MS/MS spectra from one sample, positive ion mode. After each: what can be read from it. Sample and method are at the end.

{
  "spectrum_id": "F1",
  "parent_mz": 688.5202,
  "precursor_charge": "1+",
  "peaks": [[57.070, 0.13, "C4H9+"], [65.019, 0.04], [69.930, 0.05], [71.086, 0.23, "C5H11+"], [73.065, 0.04], [85.064, 0.04], [85.101, 0.18, "C6H13+"], [87.044, 0.09, "C4H7O2+"], [89.060, 1.00, "C4H9O2+"], [91.891, 0.06], [117.091, 0.05, "C6H13O2+"], [133.086, 0.55, "C6H13O3+"], [177.112, 0.15, "C8H17O4+"], [210.060, 0.04]]
}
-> [M+NH4]+ of C34H70O12; a weak lead is CCCCCCCCCCCCOCCOCCOCCOCCOCCOCCOCCOCCOCCOCCOCCO or something close to it. tR 657 s.
Chance of each structure for C34H70O12 [M+NH4]+: 57% CCCCCCCCCCCCOCCOCCOCCOCCOCCOCCOCCOCCOCCOCCOCCO; 43% none of these

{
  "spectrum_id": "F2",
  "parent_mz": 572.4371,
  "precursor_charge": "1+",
  "peaks": [[57.070, 0.14, "C4H9+"], [71.086, 0.16, "C5H11+"], [73.065, 0.03], [85.101, 0.19, "C6H13+"], [87.044, 0.06, "C4H7O2+"], [89.060, 1.00, "C4H9O2+"], [117.091, 0.03], [133.086, 0.54, "C6H13O3+"], [141.164, 0.02], [177.112, 0.16, "C8H17O4+"], [221.139, 0.03], [297.205, 0.04], [298.208, 0.04], [415.255, 0.05, "C18H39O10+ (loss of C10H23N)"]]
}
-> [M+NH4]+ of C28H58O10; a weak lead is CCCCCCCCCCOCCOCCOCCOCCOCCOCCOCCOCCOCCO or something close to it. Likely class: Organooxygen compounds. tR 657 s.
Chance of each structure for C28H58O10 [M+NH4]+: 53% CCCCCCCCCCOCCOCCOCCOCCOCCOCCOCCOCCOCCO; 4% CC(C)CCCCCCCOCCOCCOCCOCCOCCOCCOCCOCCOCCO; 43% none of these

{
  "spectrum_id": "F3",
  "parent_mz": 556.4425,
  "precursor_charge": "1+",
  "peaks": [[57.071, 0.11, "C4H9+"], [71.086, 0.13, "C5H11+"], [73.065, 0.04], [85.101, 0.16, "C6H13+"], [87.044, 0.04], [89.060, 1.00, "C4H9O2+"], [133.086, 0.71, "C6H13O3+"], [141.164, 0.03], [177.112, 0.20, "C8H17O4+"], [221.139, 0.03], [273.244, 0.03], [371.230, 0.16], [511.385, 0.06, "C26H55O9+ (loss of C2H7N)"], [556.441, 0.09, "C28H62NO9+ (precursor)"]]
}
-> [M+NH4]+ of C28H58O9; a weak lead is Octaethylene glycol monododecyl ether, CCCCCCCCCCCCOCCOCCOCCOCCOCCOCCOCCOCCO or something close to it. Likely class: Organooxygen compounds. tR 658 s.
Chance of each structure for C28H58O9 [M+NH4]+: 42% Octaethylene glycol monododecyl ether, CCCCCCCCCCCCOCCOCCOCCOCCOCCOCCOCCOCCO; 58% none of these

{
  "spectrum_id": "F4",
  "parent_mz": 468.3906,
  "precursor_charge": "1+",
  "peaks": [[57.070, 0.07, "C4H9+"], [71.086, 0.10, "C5H11+"], [85.101, 0.11, "C6H13+"], [89.060, 1.00], [90.063, 0.02], [133.086, 0.69], [177.112, 0.20], [195.123, 0.06, "C8H19O5+"], [239.149, 0.05, "C10H23O6+"], [283.175, 0.77, "C12H27O7+ (loss of C12H27N)"], [311.294, 0.02], [368.353, 0.02], [423.332, 0.27, "C22H47O7+ (loss of C2H7N)"], [468.389, 0.25, "C24H54NO7+ (precursor)"]]
}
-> [M+NH4]+ of C24H50O7; a weak lead is Hexaethylene glycol monododecyl ether, CCCCCCCCCCCCOCCOCCOCCOCCOCCOCCO or something close to it. tR 658 s.
Chance of each structure for C24H50O7 [M+NH4]+: 63% Hexaethylene glycol monododecyl ether, CCCCCCCCCCCCOCCOCCOCCOCCOCCOCCO; 37% none of these

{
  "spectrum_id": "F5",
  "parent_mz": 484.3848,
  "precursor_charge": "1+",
  "peaks": [[57.070, 0.26, "C4H9+"], [71.086, 0.20, "C5H11+"], [73.065, 0.05, "C4H9O+"], [85.101, 0.23, "C6H13+"], [89.060, 1.00, "C4H9O2+"], [117.091, 0.04, "C6H13O2+"], [133.086, 0.51, "C6H13O3+"], [139.033, 0.04], [177.113, 0.15, "C8H17O4+"], [183.059, 0.04], [229.217, 0.04], [239.149, 0.03], [327.201, 0.15, "C14H31O8+ (loss of C10H23N)"], [467.359, 0.09, "C24H51O8+ (loss of NH3)"]]
}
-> [M+NH4]+ of C24H50O8; a weak lead is CCCCCCCCCCOCCOCCOCCOCCOCCOCCOCCO or something close to it. Likely class: Organooxygen compounds. tR 659 s.
Chance of each structure for C24H50O8 [M+NH4]+: 67% CCCCCCCCCCOCCOCCOCCOCCOCCOCCOCCO; 33% none of these

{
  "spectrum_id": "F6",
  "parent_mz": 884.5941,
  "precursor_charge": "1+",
  "peaks": [[57.070, 0.42, "C4H9+"], [73.065, 0.04, "C4H9O+"], [87.044, 0.39, "C4H7O2+"], [89.060, 1.00, "C4H9O2+"], [121.065, 0.15, "C8H9O+"], [131.070, 0.09, "C6H11O3+"], [133.086, 0.53, "C6H13O3+"], [147.081, 0.12, "C10H11O+"], [149.096, 0.05, "C10H13O+"], [165.091, 0.06, "C10H13O2+"], [175.097, 0.05, "C8H15O4+"], [177.113, 0.12, "C8H17O4+"], [233.190, 0.25, "C16H25O+"], [277.217, 0.29, "C18H29O2+"]]
}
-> Tentatively CC(C)(C)CC(C)(C)c1ccc(OCCOCCOCCOCCOCCOCCOCCOCCOCCOCCOCCOCCOCCOCCOCCO)cc1 (C44H82O16, [M+NH4]+). tR 661 s.
Chance of each structure for C44H82O16 [M+NH4]+: 55% CC(C)(C)CC(C)(C)c1ccc(OCCOCCOCCOCCOCCOCCOCCOCCOCCOCCOCCOCCOCCOCCOCCO)cc1; 45% none of these

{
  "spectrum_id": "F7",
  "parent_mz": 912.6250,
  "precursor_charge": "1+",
  "peaks": [[57.070, 0.32, "C4H9+"], [73.065, 0.05, "C4H9O+"], [87.044, 0.36, "C4H7O2+"], [89.060, 1.00, "C4H9O2+"], [91.887, 0.06], [121.065, 0.13, "C8H9O+"], [131.071, 0.10, "C6H11O3+"], [133.086, 0.51, "C6H13O3+"], [147.081, 0.10, "C10H11O+"], [149.096, 0.06, "C10H13O+"], [177.113, 0.12, "C8H17O4+"], [233.191, 0.23, "C16H25O+"], [248.230, 0.04], [277.217, 0.23, "C18H29O2+"]]
}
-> C46H90NO16+; most likely C46H86O16 as [M+NH4]+. No structure assigned. tR 661 s.
Chance of each structure for C46H86O16 [M+NH4]+: 7% CCCCCCCCCCc1ccc(OCCOCCOCCOCCOCCOCCOCCOCCOCCOCCOCCOCCOCCOCCOCCO)cc1 (in silico); 6% CCOCCOCCOCCOCCOCCOCCOCCOCCOCCOCCOCCOCCOCCOCCOCCOc1ccc(C(C)(C)CC(C)(C)C)cc1 (in silico); 4% CCCCCCCCc1ccc(OCCOCCOCCOCCOCCOCCOCCOCCOCCOCCOCCOCCOCCOCCOCCOCC)cc1 (in silico); 83% none of these

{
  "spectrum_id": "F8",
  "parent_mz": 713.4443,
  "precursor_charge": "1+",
  "peaks": [[77.016, 0.06], [103.055, 0.06, "C8H7+"], [119.040, 0.06], [155.068, 0.14, "C6H12NaO3+"], [199.094, 0.17, "C8H16NaO4+"], [271.150, 0.10], [287.148, 0.10, "C12H24NaO6+"], [310.170, 0.06], [683.563, 0.09], [713.445, 1.00, "C36H66NaO12+ (precursor)"]]
}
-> [M+Na]+ of C36H66O12, probably Octoxynol-11, CC(C)(C)CC(C)(C)c1ccc(OCCOCCOCCOCCOCCOCCOCCOCCOCCOCCOCCO)cc1. Likely class: Benzene and substituted derivatives. Another ion of the same compound would help confirm this. tR 664 s.

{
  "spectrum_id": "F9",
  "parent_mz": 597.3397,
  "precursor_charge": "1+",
  "peaks": [[55.055, 0.06, "C4H7+"], [67.055, 0.16, "C5H7+"], [69.070, 0.10, "C5H9+"], [81.070, 0.19, "C6H9+"], [83.086, 0.08, "C6H11+"], [93.070, 0.05, "C7H9+"], [95.086, 0.18, "C7H11+"], [97.101, 0.07, "C7H13+"], [109.101, 0.09, "C8H13+"], [123.118, 0.06, "C9H15+"], [133.102, 0.06, "C10H13+"], [224.119, 0.04], [337.274, 1.00, "C21H37O3+"], [597.341, 0.16, "C30H54KO9+ (precursor)"]]
}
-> C30H54KO9+; most likely C30H54O9 as [M+K]+. No structure assigned. Another ion of the same compound would help confirm this. tR 667 s.

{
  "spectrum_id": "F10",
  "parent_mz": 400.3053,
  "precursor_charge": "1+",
  "peaks": [[57.071, 0.33, "C4H9+ (*C(C)(C)C)"], [86.097, 0.04], [89.060, 0.33], [121.065, 0.38, "C8H9O+"], [133.086, 0.19], [135.082, 0.04], [165.091, 0.29, "C10H13O2+"], [177.112, 0.05], [199.073, 0.05], [209.118, 0.09, "C12H17O3+ (loss of C10H25NO2)"], [271.124, 0.05], [271.154, 1.00, "C14H23O5+ (*c1ccc(OCCOCCOCCOCCO)cc1)"], [277.216, 0.04], [383.277, 0.07]]
}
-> [M+NH4]+ of C22H38O5, probably Triton X-45(n=4), CC(C)(C)CC(C)(C)c1ccc(OCCOCCOCCOCCO)cc1. Likely class: Benzene and substituted derivatives. tR 669 s.
Chance of each structure for C22H38O5 [M+NH4]+: 79% Triton X-45(n=4), CC(C)(C)CC(C)(C)c1ccc(OCCOCCOCCOCCO)cc1; 21% none of these

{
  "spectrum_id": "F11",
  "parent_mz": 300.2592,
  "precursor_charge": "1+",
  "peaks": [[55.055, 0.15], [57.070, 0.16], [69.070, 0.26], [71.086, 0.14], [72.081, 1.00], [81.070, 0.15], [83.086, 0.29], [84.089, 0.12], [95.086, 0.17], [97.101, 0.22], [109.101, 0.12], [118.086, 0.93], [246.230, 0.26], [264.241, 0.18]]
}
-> Fragments with one fitting formula: 97.101 C7H13+, 95.086 C7H11+, 83.086 C6H11+, 81.070 C6H9+, 72.081 C4H10N+, 71.086 C5H11+, 69.070 C5H9+, 57.070 C4H9+, 55.055 C4H7+. Formula: undetermined. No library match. tR 672 s.

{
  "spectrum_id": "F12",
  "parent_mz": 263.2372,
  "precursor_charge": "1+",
  "peaks": [[67.055, 0.28, "C5H7+ (loss of C13H24O)"], [81.070, 0.48, "C6H9+ (loss of C12H22O)"], [93.070, 0.12, "C7H9+ (loss of C11H22O)"], [95.086, 0.47, "C7H11+ (loss of C11H20O)"], [107.086, 0.13, "C8H11+ (loss of C10H20O)"], [109.101, 0.36, "C8H13+ (loss of C10H18O)"], [121.101, 0.18, "C9H13+ (loss of C9H18O)"], [123.117, 0.17, "C9H15+ (loss of C9H16O)"], [133.101, 0.17, "C10H13+ (loss of C8H18O)"], [135.117, 0.13, "C10H15+ (loss of C8H16O)"], [147.117, 0.15, "C11H15+ (loss of C7H16O)"], [161.133, 0.12, "C12H17+ (loss of C6H14O)"], [245.227, 0.52, "C18H29+ (loss of H2O)"], [263.237, 1.00, "C18H31O+ (precursor)"]]
}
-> Ion formula C18H31O+; adduct and structure open. Likely class: Fatty Acyls. tR 673 s.

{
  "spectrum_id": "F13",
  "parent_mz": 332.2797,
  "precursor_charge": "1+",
  "peaks": [[57.070, 1.00, "C4H9+"], [67.055, 0.33, "C5H7+"], [71.050, 0.18, "C4H7O+"], [81.070, 0.52, "C6H9+"], [85.101, 0.22, "C6H13+"], [95.049, 0.25, "C6H7O+"], [95.086, 0.67, "C7H11+"], [99.044, 0.26, "C5H7O2+"], [109.101, 0.43, "C8H13+"], [113.096, 0.18, "C7H13O+"], [119.086, 0.20, "C9H11+"], [127.112, 0.20, "C8H15O+"], [135.117, 0.18, "C10H15+ (loss of C8H23NO4)"], [183.174, 0.39, "C12H23O+ (loss of C6H15NO3)"]]
}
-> C18H38NO4+; most likely C18H34O4 as [M+NH4]+. No structure assigned. tR 674 s.

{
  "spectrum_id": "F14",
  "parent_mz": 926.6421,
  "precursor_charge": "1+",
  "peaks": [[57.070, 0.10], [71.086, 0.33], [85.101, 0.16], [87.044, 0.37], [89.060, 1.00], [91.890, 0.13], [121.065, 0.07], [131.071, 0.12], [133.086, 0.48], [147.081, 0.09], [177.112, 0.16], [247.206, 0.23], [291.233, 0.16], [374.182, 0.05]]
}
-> Fragments with one fitting formula: 133.086 C6H13O3+, 131.071 C6H11O3+, 121.065 C8H9O+, 89.060 C4H9O2+, 87.044 C4H7O2+, 85.101 C6H13+, 71.086 C5H11+, 57.070 C4H9+. Formula: undetermined. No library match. tR 675 s.

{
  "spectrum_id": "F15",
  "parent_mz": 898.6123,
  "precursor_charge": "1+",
  "peaks": [[57.070, 0.17, "C4H9+"], [71.086, 0.30, "C5H11+"], [85.101, 0.21, "C6H13+"], [87.044, 0.38, "C4H7O2+"], [89.060, 1.00, "C4H9O2+"], [121.065, 0.11, "C8H9O+"], [131.070, 0.09, "C6H11O3+"], [133.086, 0.67, "C6H13O3+"], [135.081, 0.07, "C9H11O+"], [149.097, 0.06, "C10H13O+"], [175.097, 0.07, "C8H15O4+"], [177.113, 0.17, "C8H17O4+"], [247.208, 0.22], [291.232, 0.25, "C19H31O2+"]]
}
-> [M+NH4]+ of C45H84O16; a weak lead is CCCCCCCCCc1ccc(OCCOCCOCCOCCOCCOCCOCCOCCOCCOCCOCCOCCOCCOCCOCCO)cc1 or something close to it. Likely class: Phenol ethers. tR 676 s.
Chance of each structure for C45H84O16 [M+NH4]+: 38% CCCCCCCCCc1ccc(OCCOCCOCCOCCOCCOCCOCCOCCOCCOCCOCCOCCOCCOCCOCCO)cc1; 6% CCCCCCCCCc1ccccc1OCCOCCOCCOCCOCCOCCOCCOCCOCCOCCOCCOCCOCCOCCOCCO; 4% CCC(C)CCC(CC)c1ccc(OCCOCCOCCOCCOCCOCCOCCOCCOCCOCCOCCOCCOCCOCCOCCO)cc1; 4% CCCCCCC(C)(C)c1ccc(OCCOCCOCCOCCOCCOCCOCCOCCOCCOCCOCCOCCOCCOCCOCCO)cc1; 3% CCCCCC(C)(CC)c1ccc(OCCOCCOCCOCCOCCOCCOCCOCCOCCOCCOCCOCCOCCOCCOCCO)cc1; 45% none of these

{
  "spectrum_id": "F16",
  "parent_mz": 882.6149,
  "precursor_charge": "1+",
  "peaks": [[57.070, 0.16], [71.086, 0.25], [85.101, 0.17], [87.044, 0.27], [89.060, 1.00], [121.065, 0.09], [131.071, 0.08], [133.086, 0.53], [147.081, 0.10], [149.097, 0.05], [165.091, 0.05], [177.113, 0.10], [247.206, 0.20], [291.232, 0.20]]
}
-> Fragments with one fitting formula: 149.097 C10H13O+, 133.086 C6H13O3+, 131.071 C6H11O3+, 121.065 C8H9O+, 89.060 C4H9O2+, 87.044 C4H7O2+, 85.101 C6H13+, 71.086 C5H11+, 57.070 C4H9+. Formula: undetermined. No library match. tR 676 s.

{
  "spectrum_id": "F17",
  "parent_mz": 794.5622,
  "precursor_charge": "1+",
  "peaks": [[57.070, 0.15, "C4H9+"], [71.086, 0.31, "C5H11+"], [85.101, 0.17, "C6H13+"], [87.044, 0.28, "C4H7O2+"], [89.060, 1.00, "C4H9O2+"], [121.065, 0.11, "C8H9O+"], [131.071, 0.08, "C6H11O3+"], [133.086, 0.68, "C6H13O3+"], [147.081, 0.07, "C10H11O+"], [165.092, 0.07, "C10H13O2+"], [175.097, 0.05, "C8H15O4+"], [177.112, 0.13, "C8H17O4+"], [247.206, 0.18, "C17H27O+"], [291.232, 0.21, "C19H31O2+"]]
}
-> Ion formula probably C39H81NNaO13+. Another ion of the same compound would help confirm this. tR 678 s.

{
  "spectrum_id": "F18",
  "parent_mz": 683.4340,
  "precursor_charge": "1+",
  "peaks": [[62.982, 0.08], [111.042, 0.09, "C4H8NaO2+"], [127.037, 0.10, "C4H8NaO3+"], [134.837, 0.05], [136.080, 0.05], [151.813, 0.05], [155.068, 0.15, "C6H12NaO3+"], [171.063, 0.08, "C6H12NaO4+"], [199.094, 0.12, "C8H16NaO4+"], [215.090, 0.06], [243.120, 0.10, "C10H20NaO5+"], [419.229, 0.06, "C20H35O9+"], [680.865, 0.07], [683.435, 1.00, "C35H64NaO11+ (precursor)"]]
}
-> C35H64NaO11+; most likely C35H64O11 as [M+Na]+. No structure assigned. Another ion of the same compound would help confirm this. tR 679 s.

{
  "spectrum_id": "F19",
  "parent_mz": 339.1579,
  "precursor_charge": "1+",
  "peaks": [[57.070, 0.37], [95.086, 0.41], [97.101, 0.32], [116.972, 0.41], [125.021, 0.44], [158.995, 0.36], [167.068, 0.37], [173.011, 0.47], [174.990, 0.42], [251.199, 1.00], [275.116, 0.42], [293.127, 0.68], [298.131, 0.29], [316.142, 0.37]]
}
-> Fragments with one fitting formula: 97.101 C7H13+, 95.086 C7H11+, 57.070 C4H9+. Formula: undetermined. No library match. tR 680 s.

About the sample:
Instrument: Q Exactive
Method: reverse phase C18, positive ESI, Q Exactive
Material: Cheese
Extract: methanol-water 1:1
Dataset: Burger ingredients common human diet
Keywords: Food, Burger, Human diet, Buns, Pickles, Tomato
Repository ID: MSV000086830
